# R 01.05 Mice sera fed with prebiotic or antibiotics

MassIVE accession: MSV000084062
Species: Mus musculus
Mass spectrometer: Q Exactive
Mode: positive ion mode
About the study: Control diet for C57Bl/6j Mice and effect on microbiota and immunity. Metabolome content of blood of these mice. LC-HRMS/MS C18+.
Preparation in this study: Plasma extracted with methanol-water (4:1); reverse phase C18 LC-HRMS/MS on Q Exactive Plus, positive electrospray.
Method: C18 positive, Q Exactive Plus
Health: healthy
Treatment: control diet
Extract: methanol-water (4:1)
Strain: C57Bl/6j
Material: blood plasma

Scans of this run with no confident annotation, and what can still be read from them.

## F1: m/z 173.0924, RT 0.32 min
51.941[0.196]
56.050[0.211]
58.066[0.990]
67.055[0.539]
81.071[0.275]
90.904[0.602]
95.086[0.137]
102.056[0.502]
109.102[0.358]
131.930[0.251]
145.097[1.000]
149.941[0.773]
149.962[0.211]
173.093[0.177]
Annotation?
Tentative composition C7H13N2O3+. This spectrum alone may not be enough to confirm it. (p = 0.83).
Fragment ions: 173.093: precursor | 145.097: C6H13N2O2+ (CO lost) | 102.056: C4H8NO2+ (C3H5NO lost) | 81.071: C6H9+ (CH4N2O3 lost) | 67.055: C5H7+ | 58.066: C3H8N+ | 56.050: C3H6N+

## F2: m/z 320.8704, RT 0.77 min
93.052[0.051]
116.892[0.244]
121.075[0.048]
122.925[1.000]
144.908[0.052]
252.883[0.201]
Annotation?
Likely inorganic or metal-containing ion. (p = 0.65)

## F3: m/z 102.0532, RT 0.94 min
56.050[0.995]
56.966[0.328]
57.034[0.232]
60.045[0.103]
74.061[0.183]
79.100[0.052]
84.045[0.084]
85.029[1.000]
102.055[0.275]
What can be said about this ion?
Likely formula C4H7NO2 ([M+H]+, ion C4H8NO2+). (p = 0.83).
Fragment ions: 102.055: precursor | 85.029: C4H5O2+ (NH3 lost) | 84.045: C4H6NO+ (H2O lost) | 74.061: C3H8NO+ (CO lost) | 60.045: C2H6NO+ (C2H2O lost) | 57.034: C3H5O+ (CH3NO lost) | 56.050: C3H6N+ (CH2O2 lost)
Chance of each structure for C4H7NO2 [M+H]+: 0.14 Acetoacetamide, CC(=O)CC(N)=O | 0.04 3-amino-3-methyloxetan-2-one, CC1(N)COC1=O | 0.04 4-amino-2-hydroxybut-2-enal, NCC=C(O)C=O | 0.78 none of these

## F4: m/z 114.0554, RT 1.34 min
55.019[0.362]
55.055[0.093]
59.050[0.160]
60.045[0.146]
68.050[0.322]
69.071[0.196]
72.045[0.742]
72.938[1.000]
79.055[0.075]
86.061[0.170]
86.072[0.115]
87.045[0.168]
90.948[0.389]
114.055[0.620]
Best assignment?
The ion is C5H8NO2+. Possibly formed in the source. (p = 1.00).
Fragment ions: 114.055: precursor | 87.045: C4H7O2+ (HCN lost) | 86.061: C4H8NO+ (CO lost) | 72.045: C3H6NO+ (C2H2O lost) | 68.050: C4H6N+ (CH2O2 lost) | 60.045: C2H6NO+ (C3H2O lost) | 59.050: C3H7O+ (C2HNO lost) | 55.055: C4H7+ (CHNO2 lost) | 55.019: C3H3O+ (C2H5NO lost)

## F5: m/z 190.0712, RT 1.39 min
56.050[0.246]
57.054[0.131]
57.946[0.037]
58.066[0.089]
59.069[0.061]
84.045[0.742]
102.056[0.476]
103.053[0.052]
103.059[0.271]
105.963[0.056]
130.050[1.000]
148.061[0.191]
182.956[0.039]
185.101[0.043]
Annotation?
[M+H]+ of C7H11NO5, probably N-acetyl-dl-glutamic acid, CC(=O)NC(CCC(=O)O)C(=O)O. Class: Carboxylic acids and derivatives. (p = 0.84).
Fragment ions: 148.061: C5H10NO4+ (C2H2O lost) | 130.050: C5H8NO3+ from *CC(NC(C)=O)C(=O)O | 102.056: C4H8NO2+ (C3H4O3 lost) | 84.045: C4H6NO+ | 58.066: C3H8N+ | 56.050: C3H6N+
Chance of each structure for C7H11NO5 [M+H]+: 0.84 N-acetyl-dl-glutamic acid, CC(=O)NC(CCC(=O)O)C(=O)O | 0.16 none of these

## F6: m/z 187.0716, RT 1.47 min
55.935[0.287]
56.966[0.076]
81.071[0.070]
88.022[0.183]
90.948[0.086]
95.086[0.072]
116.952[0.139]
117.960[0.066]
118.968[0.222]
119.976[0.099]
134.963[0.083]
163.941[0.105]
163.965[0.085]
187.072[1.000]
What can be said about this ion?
The ion is C7H11N2O4+. A better scan would help confirm this.

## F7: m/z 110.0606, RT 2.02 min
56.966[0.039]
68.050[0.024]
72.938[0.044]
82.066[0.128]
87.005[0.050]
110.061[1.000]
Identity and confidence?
Tentative composition C6H8NO+. A better scan would help confirm this. (p = 0.90).
Fragment ions: 110.061: precursor | 82.066: C5H8N+ (CO lost) | 68.050: C4H6N+ (C2H2O lost)

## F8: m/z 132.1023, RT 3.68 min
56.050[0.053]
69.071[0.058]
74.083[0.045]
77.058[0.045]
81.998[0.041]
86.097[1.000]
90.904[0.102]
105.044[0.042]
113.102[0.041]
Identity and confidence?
[M+H]+ of C6H13NO2; probably Leucine, CC(C)CC(N)C(=O)O or a near isomer. Class: Carboxylic acids and derivatives. (p = 0.75).
Fragment ions: 86.097: C5H12N+ (CH2O2 lost) | 69.071: C5H9+ (CH5NO2 lost) | 56.050: C3H6N+ (C3H8O2 lost)
Chance of each structure for C6H13NO2 [M+H]+: 0.39 Leucine, CC(C)CC(N)C(=O)O | 0.61 none of these

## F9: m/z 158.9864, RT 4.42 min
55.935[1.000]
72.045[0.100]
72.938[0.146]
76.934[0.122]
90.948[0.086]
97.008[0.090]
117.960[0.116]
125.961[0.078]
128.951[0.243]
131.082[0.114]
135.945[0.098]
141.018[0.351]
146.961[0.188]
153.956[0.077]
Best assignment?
Likely inorganic or metal-containing ion. A better scan would help confirm this. (p = 0.78)

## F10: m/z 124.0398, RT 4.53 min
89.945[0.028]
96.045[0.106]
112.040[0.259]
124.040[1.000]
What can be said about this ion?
Tentative composition C6H6NO2+. (p = 0.55).
Fragment ions: 124.040: precursor | 96.045: C5H6NO+ (CO lost)
Chance of each structure for C6H5NO2 [M+H]+: 0.11 Isonicotinic acid, O=C(O)c1ccncc1 | 0.89 none of these

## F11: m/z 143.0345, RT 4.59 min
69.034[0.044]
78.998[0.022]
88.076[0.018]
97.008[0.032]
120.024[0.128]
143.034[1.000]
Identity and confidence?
Losses from the precursor: C2H2O3 to 69.034.

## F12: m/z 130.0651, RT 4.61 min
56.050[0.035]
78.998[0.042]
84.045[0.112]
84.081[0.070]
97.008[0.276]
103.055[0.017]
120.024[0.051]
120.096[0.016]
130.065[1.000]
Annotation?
The ion is C9H8N+.

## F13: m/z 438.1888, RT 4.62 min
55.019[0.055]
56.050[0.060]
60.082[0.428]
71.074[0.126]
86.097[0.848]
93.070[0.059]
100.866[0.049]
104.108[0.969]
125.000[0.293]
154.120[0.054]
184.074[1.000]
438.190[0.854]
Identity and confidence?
Tentative formulas, best first: C18H33NO9P+ (score 0.39, explains 88%); C23H29NNaO6+ (score 0.27, explains 88%).

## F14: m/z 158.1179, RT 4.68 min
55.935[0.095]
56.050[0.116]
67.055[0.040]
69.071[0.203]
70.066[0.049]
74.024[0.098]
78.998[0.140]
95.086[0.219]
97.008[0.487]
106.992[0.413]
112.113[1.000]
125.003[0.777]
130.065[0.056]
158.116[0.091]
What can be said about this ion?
The ion is C8H16NO2+.

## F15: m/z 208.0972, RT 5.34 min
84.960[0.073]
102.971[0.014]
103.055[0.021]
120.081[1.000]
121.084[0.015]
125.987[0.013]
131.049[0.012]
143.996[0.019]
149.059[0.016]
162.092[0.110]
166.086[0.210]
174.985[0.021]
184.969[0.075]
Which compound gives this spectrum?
[M+H]+ of C11H13NO3, probably Phenylpropionylglycine, O=C(O)CNC(=O)CCc1ccccc1. Class: Carboxylic acids and derivatives. A better scan would help confirm this. (p = 0.76).
Fragment ions: 166.086: C9H12NO2+ (C2H2O lost) | 162.092: C10H12NO+ (CH2O2 lost) | 120.081: C8H10N+ (C3H4O3 lost)
Chance of each structure for C11H13NO3 [M+H]+: 0.76 Phenylpropionylglycine, O=C(O)CNC(=O)CCc1ccccc1 | 0.24 none of these

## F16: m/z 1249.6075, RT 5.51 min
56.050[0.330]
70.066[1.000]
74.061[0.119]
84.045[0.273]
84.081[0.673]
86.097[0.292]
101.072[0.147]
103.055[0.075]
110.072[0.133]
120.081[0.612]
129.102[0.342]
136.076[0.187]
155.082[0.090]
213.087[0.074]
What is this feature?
No confident match or formula.

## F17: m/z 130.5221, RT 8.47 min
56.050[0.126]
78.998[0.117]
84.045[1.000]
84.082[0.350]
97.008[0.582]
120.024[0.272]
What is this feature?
Unassigned.

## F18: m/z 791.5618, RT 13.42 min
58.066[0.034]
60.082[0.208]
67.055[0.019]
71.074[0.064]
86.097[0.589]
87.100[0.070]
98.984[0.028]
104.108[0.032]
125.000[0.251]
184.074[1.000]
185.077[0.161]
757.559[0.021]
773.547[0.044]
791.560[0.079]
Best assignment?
Unassigned.

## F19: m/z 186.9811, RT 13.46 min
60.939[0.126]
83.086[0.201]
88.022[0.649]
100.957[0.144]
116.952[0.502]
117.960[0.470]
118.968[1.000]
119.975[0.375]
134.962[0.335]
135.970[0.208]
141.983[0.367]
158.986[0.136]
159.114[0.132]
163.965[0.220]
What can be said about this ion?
Likely inorganic or metal-containing ion. (p = 0.80)

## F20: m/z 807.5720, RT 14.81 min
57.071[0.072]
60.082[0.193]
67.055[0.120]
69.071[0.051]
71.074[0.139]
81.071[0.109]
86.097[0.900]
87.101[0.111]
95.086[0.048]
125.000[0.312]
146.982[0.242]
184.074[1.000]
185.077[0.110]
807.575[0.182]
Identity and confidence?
Likely the lipid PC 38:6 (C46H80NO8P, [M+H]+). What was isolated is the M+1 isotope of that ion. (p = 0.76)

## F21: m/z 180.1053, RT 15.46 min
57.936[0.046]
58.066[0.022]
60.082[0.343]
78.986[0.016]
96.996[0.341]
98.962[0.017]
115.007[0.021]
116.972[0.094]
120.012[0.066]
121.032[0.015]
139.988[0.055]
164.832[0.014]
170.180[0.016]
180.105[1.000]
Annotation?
Not annotated.

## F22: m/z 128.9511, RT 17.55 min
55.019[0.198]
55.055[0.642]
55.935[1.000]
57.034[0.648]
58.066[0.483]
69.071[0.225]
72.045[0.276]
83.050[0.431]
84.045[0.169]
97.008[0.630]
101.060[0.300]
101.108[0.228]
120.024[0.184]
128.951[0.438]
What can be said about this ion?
Tentative composition C2H3Cl2O2+. This spectrum alone may not be enough to confirm it. Much of the strong signal is not assigned to this ion.

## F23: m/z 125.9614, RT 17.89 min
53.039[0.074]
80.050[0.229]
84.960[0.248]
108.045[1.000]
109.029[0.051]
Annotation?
No confident match or formula.

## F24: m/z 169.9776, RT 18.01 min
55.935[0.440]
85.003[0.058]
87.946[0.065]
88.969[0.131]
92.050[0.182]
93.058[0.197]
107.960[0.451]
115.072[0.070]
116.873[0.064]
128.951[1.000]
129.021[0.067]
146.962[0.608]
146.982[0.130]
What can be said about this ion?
Likely inorganic or metal-containing ion. (p = 0.80)
